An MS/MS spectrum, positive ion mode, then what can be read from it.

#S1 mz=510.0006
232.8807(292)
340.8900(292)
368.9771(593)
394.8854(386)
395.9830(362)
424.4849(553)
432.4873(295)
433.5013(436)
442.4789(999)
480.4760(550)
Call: Likely inorganic or metal-containing ion. Estimated probability 0.65. Retention time: 236 s.

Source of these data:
MS platform: maXis
Run type: blank
Method: C18 reversed phase, ESI, maXis Q-TOF
Study: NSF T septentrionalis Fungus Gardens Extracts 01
